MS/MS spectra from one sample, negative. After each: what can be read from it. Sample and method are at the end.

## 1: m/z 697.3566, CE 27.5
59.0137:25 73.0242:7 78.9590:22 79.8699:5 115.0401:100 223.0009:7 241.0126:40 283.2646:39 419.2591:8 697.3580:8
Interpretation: Tentatively the lipid PI 23:1;O (C32H59O14P, [M-H]-). Estimated probability 0.88.
Peaks:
- m/z 59.0137 C2H3O2-
- m/z 78.9590 O3P-
- m/z 115.0401 C5H7O3-
- m/z 223.0009 C6H8O7P-
- m/z 241.0126 C6H10O8P-
- m/z 283.2646 C18H35O2-
- m/z 697.3580 C32H58O14P- precursor

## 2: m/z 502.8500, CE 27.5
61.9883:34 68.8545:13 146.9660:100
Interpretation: Probably not a sample metabolite as such: salt cluster ion, N6O18Na4K-. Estimated probability 0.63.

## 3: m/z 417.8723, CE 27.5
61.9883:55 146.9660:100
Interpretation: Probably not a sample metabolite as such: salt cluster ion, N5O15Na3K-. Estimated probability 0.78.

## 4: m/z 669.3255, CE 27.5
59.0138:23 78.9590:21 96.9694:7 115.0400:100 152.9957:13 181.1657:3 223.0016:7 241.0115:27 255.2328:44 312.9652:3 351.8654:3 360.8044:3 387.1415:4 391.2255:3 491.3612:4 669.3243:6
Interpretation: Likely the lipid PI 21:1;O (C30H55O14P, [M-H]-). Estimated probability 0.78.
Peaks:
- m/z 59.0138 C2H3O2-
- m/z 78.9590 O3P-
- m/z 96.9694 H2O4P-
- m/z 115.0400 C5H7O3-
- m/z 223.0016 C6H8O7P-
- m/z 241.0115 C6H10O8P-
- m/z 669.3243 C30H54O14P- precursor

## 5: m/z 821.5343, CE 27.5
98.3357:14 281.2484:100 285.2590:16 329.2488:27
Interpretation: C46H78O10P-; most likely C46H79O10P as [M-H]-. No structure assigned. Likely class: Glycerophospholipids. Estimated probability 1.00.
Peaks:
- m/z 281.2484 C18H33O2-
- m/z 285.2590 C21H33-
- m/z 329.2488 C22H33O2-

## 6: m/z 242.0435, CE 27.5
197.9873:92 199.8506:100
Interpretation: Ion formula probably C6H13NO7P-. This scan alone may not settle the call. Some main peaks are unassigned, so the spectrum may be mixed.

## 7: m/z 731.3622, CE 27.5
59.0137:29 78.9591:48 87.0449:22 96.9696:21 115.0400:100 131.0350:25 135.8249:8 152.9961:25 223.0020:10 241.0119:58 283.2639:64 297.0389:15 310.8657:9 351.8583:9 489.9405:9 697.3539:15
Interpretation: Unknown.

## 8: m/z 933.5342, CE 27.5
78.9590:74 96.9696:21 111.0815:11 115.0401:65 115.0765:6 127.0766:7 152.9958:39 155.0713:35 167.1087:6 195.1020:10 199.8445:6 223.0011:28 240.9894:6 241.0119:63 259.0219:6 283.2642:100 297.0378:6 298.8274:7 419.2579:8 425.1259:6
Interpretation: Ion formula probably C47H82O16P-. Likely class: Glycerophospholipids. Estimated probability 0.69.
Peaks:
- m/z 78.9590 O3P-
- m/z 96.9696 H2O4P-
- m/z 111.0815 C7H11O-
- m/z 115.0401 C5H7O3-
- m/z 115.0765 C6H11O2-
- m/z 127.0766 C7H11O2-
- m/z 155.0713 C8H11O3-
- m/z 195.1020 C11H15O3-
- m/z 223.0011 C6H8O7P-
- m/z 241.0119 C6H10O8P-
- m/z 259.0219 C6H12O9P-
- m/z 283.2642 C18H35O2-
- m/z 297.0378 C9H14O9P-
- m/z 419.2579 C28H35O3-

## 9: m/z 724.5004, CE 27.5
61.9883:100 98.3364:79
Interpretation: Ion formula C41H72O8P-; adduct and structure open. What was isolated is the M+1 isotope of that ion.

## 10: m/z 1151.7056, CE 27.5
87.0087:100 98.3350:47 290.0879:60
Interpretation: Ion formula probably C57H103N2O21-. Likely class: Sphingolipids. Estimated probability 0.68.
Peaks:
- m/z 87.0087 C3H3O3-
- m/z 290.0879 C11H16NO8-
Possible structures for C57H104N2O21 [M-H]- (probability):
- GM3 d18:1/16:0, CCCCCCCCCCCCCC=CC(O)C(COC1OC(CO)C(OC2OC(CO)C(O)C(OC3(C(=O)O)CC(O)C(NC(C)=O)C(C(O)C(O)CO)O3)C2O)C(O)C1O)NC(=O)CCCCCCCCCCCCCCC (0.33)
- GM3 d20:1/14:0, CCCCCCCCCCCCCCCC=CC(O)C(COC1OC(CO)C(OC2OC(CO)C(O)C(OC3(C(=O)O)CC(O)C(NC(C)=O)C(C(O)C(O)CO)O3)C2O)C(O)C1O)NC(=O)CCCCCCCCCCCCC (0.14)
- not listed (0.53)

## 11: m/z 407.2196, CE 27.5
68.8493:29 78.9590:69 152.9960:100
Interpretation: Likely the lipid LPA 16:1 (C19H37O7P, [M-H]-). Estimated probability 0.85.
Peaks:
- m/z 78.9590 O3P-

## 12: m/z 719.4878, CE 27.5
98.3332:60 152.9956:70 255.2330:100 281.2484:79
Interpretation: Ion formula probably C38H72O10P-.
Peaks:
- m/z 281.2484 C18H33O2-

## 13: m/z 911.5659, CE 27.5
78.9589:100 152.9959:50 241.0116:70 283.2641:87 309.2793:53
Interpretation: Tentatively the lipid PI 40:5 (C49H85O13P, [M-H]-). Estimated probability 0.50.
Peaks:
- m/z 78.9589 O3P-
- m/z 241.0116 C6H10O8P-
- m/z 283.2641 C18H35O2-
- m/z 309.2793 C20H37O2-

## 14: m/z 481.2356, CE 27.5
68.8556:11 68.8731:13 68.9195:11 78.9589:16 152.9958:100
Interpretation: C25H38O7P-; most likely C25H39O7P as [M-H]-. No structure assigned. Likely class: Glycerophospholipids. Estimated probability 0.93.
Peaks:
- m/z 78.9589 O3P-

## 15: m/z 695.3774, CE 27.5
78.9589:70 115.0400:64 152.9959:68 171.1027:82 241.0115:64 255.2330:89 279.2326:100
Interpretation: Likely the lipid PI 24:1 (C33H61O13P, [M-H]-). Estimated probability 0.71.
Peaks:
- m/z 78.9589 O3P-
- m/z 115.0400 C5H7O3-
- m/z 171.1027 C9H15O3-
- m/z 241.0115 C6H10O8P-
- m/z 279.2326 C18H31O2-

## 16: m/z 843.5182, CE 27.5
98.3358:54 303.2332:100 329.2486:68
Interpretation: C48H76O10P-; most likely C48H77O10P as [M-H]-. No structure assigned. Likely class: Glycerophospholipids. Estimated probability 0.99.
Peaks:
- m/z 303.2332 C20H31O2-
- m/z 329.2486 C22H33O2-

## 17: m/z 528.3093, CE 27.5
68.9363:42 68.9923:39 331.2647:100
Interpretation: Likely the lipid LPE 22:4 (C27H48NO7P, [M-H]-). Estimated probability 0.78.
Peaks:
- m/z 331.2647 C22H35O2-

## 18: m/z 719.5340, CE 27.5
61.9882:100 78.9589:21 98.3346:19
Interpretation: Ion formula probably C38H76N2O8P-. Estimated probability 0.68.
Peaks:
- m/z 78.9589 O3P-

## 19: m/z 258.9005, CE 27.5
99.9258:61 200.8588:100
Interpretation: Reads as inorganic or metal-containing ion. Estimated probability 0.80.
